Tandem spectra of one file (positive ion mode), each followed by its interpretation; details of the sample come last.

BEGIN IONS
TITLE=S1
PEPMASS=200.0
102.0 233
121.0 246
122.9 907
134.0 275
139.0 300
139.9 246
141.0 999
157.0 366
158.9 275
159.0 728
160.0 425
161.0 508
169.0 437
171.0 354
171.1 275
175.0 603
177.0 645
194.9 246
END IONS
Likely inorganic or metal-containing ion. Observed at 6.7 min.

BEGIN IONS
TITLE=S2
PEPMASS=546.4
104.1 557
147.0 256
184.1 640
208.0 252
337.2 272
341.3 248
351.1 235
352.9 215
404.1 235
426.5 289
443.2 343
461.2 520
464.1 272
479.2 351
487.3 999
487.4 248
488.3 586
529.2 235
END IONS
Ion formula probably C26H54NNaO7P+. A better scan would help confirm this. Observed at 6.9 min.

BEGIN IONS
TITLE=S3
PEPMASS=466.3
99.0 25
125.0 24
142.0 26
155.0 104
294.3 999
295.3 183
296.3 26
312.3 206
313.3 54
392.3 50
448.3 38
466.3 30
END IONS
Ion formula C23H49NO6P+; adduct and structure open. Observed at 6.9 min.

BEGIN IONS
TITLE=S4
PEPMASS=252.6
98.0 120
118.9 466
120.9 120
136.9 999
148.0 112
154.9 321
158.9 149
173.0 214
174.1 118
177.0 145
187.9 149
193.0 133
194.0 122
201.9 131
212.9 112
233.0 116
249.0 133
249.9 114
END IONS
Likely inorganic or metal-containing ion. Observed at 6.9 min.

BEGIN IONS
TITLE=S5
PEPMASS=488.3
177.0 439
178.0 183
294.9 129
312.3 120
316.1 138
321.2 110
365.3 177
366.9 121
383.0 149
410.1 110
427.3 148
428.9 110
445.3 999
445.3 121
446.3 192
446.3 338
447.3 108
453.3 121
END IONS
Ion formula probably C23H48NNaO6P+. Another ion of the same compound would help confirm this. Observed at 7.0 min.

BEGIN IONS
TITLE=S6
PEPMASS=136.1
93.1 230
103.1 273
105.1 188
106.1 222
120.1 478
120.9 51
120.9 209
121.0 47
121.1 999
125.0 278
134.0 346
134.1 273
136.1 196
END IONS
Ion formula C9H14N+; adduct and structure open. Observed at 7.0 min.

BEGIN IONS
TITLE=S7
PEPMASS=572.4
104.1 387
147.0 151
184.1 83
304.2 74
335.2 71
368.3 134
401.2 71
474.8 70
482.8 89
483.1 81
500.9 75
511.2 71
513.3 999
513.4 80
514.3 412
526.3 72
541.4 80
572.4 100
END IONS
Ion formula C28H56NNaO7P+; adduct and structure open. Another ion of the same compound would help confirm this. Observed at 7.0 min.

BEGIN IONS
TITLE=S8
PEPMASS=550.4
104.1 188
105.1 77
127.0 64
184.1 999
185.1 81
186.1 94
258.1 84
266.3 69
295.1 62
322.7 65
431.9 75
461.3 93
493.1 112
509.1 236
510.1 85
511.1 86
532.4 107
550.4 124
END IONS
Tentatively the lipid LPC 20:1 (C28H56NO7P, [M+H]+). Observed at 7.0 min.

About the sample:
Species: Homo sapiens
MS platform: maXis
Sample metadata: material: sputum; clinical group: cystic fibrosis; method: maXis qTOF, positive mode; extract: ethyl acetate then methanol
Project: 4y longitudinal
Tags: cystic fibrosis, sputum
MassIVE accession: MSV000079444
